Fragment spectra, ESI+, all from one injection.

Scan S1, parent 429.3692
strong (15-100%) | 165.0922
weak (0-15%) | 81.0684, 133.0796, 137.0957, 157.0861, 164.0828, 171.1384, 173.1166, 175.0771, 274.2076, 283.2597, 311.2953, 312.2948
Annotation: By mass alone: 171.1384 C10H19O2+, 157.0861 C8H13O3+. No formula scored well. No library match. It comes off at 485 s.

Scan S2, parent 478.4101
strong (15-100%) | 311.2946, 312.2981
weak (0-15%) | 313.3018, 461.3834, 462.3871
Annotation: Ion formula C26H56NO6+; adduct and structure open. Much of the strong signal is not assigned to this ion. It comes off at 491 s.

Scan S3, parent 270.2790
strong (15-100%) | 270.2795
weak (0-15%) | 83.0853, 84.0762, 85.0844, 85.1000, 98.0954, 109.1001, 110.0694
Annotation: Ion formula C17H36NO+; adduct and structure open. This scan alone may not settle the call. It comes off at 492 s.
Peaks:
  83.0853 = C6H11+
  85.1000 = C6H13+
  98.0954 = C6H12N+
  109.1001 = C8H13+
  270.2795 = C17H36NO+ precursor

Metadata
Organism: Homo sapiens
Instrument: maXis impact HD
Extract: 90% ethanol-water
Method: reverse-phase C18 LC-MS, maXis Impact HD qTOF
Material: stool (fecal swab)
Dataset: American Gut Phase 1 - Metabolomics
